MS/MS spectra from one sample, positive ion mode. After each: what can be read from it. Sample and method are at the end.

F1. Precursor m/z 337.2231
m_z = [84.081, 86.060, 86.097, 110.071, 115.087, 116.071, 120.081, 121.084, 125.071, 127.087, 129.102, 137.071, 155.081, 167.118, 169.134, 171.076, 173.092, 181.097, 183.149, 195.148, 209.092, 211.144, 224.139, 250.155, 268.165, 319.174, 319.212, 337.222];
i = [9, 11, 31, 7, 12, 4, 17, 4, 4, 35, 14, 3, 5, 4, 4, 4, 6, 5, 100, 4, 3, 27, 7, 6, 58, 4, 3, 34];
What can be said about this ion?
Low-mass fragments fit 120.081 C8H10N+, 115.087 C5H11N2O+, 86.097 C5H12N+. Commonly read as 120.081 (phenylalanine immonium), 86.097 (leucine or isoleucine immonium), though other structures fit. Formula candidates: C17H29N4O3+ (100% of fragment height). Top candidate: [M+H]+ of C17H28N4O3. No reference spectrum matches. Eluted at 107 s.

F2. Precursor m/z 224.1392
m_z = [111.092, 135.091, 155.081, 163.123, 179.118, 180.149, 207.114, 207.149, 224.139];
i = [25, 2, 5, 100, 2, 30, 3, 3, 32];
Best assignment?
Precursor loses CO2 to 180.149. Ion C11H18N3O2+, likely [M+H]+ of C11H17N3O2; structure open. This scan alone may not settle the call. (p = 0.76). Eluted at 110 s.

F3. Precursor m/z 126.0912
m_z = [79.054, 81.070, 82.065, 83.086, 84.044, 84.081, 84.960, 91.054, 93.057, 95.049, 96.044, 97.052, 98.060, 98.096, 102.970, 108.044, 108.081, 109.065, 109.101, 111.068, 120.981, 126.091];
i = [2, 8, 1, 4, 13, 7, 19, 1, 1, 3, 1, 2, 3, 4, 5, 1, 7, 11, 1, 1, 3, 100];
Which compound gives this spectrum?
Precursor loses NH3 to 109.065, H2O to 108.081, C3H6 to 84.044, CH3NO to 81.070. Ion formula C7H12NO+; adduct and structure open. (p = 0.96). Eluted at 111 s.

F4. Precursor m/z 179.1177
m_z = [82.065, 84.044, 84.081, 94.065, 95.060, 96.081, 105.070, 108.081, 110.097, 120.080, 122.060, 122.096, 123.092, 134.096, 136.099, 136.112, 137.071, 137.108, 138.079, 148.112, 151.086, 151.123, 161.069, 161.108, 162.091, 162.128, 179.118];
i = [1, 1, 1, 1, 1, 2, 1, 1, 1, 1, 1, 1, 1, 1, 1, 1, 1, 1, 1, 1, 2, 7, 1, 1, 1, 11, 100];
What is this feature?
Precursor loses CO to 151.123, C2H4 to 151.086, C3H6 to 137.071, CH3NO to 134.096. Ion formula C10H15N2O+; adduct and structure open. (p = 0.93). Eluted at 112 s.

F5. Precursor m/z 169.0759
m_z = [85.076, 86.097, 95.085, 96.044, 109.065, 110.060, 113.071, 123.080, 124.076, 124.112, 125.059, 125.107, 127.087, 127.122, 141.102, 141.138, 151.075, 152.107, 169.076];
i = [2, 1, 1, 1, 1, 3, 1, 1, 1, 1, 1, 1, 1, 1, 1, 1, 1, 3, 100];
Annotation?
Low-mass fragments fit 95.085 C7H11+, 86.097 C5H12N+. Commonly read as 86.097 (leucine or isoleucine immonium), though other structures fit. No formula scored well. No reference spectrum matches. Eluted at 112 s.

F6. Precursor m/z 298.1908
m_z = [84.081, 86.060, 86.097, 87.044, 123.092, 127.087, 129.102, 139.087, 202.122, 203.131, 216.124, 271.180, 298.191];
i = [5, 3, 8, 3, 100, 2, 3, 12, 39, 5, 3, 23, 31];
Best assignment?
Precursor loses HCN to 271.180. Best ion formula, uncertain: C18H24N3O+. (p = 0.85). Eluted at 114 s.

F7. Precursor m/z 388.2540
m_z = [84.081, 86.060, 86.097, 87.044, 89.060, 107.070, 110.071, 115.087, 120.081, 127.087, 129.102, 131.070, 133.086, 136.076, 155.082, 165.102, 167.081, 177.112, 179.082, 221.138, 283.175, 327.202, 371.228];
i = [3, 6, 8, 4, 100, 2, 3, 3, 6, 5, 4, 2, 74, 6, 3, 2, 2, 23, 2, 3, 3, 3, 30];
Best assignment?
Precursor loses NH3 to 371.228. Likely Octaethylene glycol, OCCOCCOCCOCCOCCOCCOCCOCCO (C16H34O9, [M+NH4]+). (p = 0.89). Eluted at 115 s.
Candidates for C16H34O9 [M+NH4]+, with the chance of each: Octaethylene glycol, OCCOCCOCCOCCOCCOCCOCCOCCO 0.89; something else 0.11

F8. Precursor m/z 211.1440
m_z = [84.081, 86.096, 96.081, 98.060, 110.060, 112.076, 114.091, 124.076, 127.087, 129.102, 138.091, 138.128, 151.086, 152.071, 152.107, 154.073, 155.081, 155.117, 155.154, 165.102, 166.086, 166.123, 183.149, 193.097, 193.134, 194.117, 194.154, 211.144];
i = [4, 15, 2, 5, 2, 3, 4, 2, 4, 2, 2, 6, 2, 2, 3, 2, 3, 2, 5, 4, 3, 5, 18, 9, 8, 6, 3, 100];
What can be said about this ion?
Precursor loses NH3 to 194.117, H2O to 193.134, CO to 183.149, CH3NO to 166.123. Ion C11H19N2O2+, likely [M+H]+ of C11H18N2O2; structure open. (p = 0.75). Eluted at 117 s.

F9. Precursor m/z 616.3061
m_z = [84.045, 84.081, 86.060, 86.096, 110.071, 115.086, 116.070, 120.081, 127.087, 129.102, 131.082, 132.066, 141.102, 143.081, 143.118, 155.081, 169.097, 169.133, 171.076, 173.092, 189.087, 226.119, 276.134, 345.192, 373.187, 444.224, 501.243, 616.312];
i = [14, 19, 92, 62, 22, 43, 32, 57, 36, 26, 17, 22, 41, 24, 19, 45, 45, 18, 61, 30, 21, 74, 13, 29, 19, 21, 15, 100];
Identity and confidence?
Ion C29H42N7O8+, likely [M+H]+ of C29H41N7O8; structure open. (p = 0.84). Eluted at 121 s.
Candidates for C29H41N7O8 [M+H]+, with the chance of each: CC(NC(=O)C1CCCN1)C(=O)NCC(=O)NC(Cc1ccccc1)C(=O)NC(C)C(=O)NCC(=O)N1CCCC1C(=O)O (in silico) 0.15; something else 0.85

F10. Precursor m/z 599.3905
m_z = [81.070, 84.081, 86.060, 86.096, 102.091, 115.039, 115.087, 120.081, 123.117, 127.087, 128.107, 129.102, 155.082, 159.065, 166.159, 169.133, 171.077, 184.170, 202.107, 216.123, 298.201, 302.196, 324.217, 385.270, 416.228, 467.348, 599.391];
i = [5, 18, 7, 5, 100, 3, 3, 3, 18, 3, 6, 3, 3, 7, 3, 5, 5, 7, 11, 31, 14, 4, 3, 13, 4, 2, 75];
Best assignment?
Low-mass fragments fit 123.117 C9H15+, 102.091 C5H12NO+, 84.081 C5H10N+. Commonly read as 84.081 (lysine or pipecolate immonium), though other structures fit. No formula scored well. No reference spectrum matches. Eluted at 121 s.

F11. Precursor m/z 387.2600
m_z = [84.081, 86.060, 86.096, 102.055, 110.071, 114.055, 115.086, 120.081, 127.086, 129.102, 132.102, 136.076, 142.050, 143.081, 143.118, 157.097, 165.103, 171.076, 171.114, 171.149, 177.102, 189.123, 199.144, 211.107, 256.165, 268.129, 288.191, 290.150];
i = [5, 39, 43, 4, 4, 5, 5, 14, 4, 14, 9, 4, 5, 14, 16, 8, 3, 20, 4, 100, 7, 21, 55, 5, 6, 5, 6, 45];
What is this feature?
Ion C18H35N4O5+, likely [M+H]+ of C18H34N4O5; structure open. (p = 0.81). Eluted at 125 s.

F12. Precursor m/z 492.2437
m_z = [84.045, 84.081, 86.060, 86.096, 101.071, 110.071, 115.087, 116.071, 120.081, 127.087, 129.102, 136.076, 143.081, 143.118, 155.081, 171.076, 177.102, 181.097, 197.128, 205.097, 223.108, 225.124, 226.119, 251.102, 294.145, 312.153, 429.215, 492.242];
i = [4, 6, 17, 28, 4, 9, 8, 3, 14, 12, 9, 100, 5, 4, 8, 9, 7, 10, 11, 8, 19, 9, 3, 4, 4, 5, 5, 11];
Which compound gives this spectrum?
Best ion formula, uncertain: C23H34N5O7+. This scan alone may not settle the call. (p = 0.72). Eluted at 125 s.

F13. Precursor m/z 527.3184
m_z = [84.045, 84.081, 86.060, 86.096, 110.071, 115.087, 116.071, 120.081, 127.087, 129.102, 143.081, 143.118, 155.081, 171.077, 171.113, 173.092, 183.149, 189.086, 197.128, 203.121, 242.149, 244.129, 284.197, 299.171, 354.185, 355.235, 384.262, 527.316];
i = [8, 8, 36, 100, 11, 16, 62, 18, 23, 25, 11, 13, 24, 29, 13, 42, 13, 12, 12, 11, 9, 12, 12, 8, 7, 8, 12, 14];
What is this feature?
Best ion formula, uncertain: C24H43N6O7+. (p = 0.56). Eluted at 128 s.

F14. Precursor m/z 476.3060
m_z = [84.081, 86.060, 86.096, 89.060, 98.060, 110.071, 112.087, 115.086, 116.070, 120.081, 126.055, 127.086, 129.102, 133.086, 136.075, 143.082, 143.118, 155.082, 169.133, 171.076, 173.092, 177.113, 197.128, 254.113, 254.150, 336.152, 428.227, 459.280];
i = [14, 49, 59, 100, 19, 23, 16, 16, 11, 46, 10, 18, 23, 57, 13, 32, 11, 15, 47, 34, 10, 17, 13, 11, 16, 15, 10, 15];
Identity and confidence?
Precursor loses NH3 to 459.280. Best ion formula, uncertain: C20H46NO11+. This scan alone may not settle the call. (p = 0.73). Eluted at 129 s.

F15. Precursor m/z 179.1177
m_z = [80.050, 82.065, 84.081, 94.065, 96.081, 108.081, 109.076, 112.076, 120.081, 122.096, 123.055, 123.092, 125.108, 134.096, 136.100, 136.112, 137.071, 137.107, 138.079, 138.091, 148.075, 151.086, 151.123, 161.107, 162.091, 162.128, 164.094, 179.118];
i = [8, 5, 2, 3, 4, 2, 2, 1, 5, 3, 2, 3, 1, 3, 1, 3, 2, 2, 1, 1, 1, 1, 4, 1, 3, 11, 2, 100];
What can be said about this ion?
Precursor loses NH3 to 162.091, CO to 151.123, HNCO to 136.112, CH3NO to 134.096. Ion formula C10H15N2O+; adduct and structure open. (p = 0.93). Eluted at 132 s.

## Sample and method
Source: Homo sapiens
MS platform: Q Exactive
Study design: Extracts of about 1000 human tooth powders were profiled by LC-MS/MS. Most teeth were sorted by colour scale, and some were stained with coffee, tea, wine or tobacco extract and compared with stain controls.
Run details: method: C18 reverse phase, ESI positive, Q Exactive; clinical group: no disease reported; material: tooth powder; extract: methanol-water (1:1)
Dataset: phase2 1000 teeth
Repository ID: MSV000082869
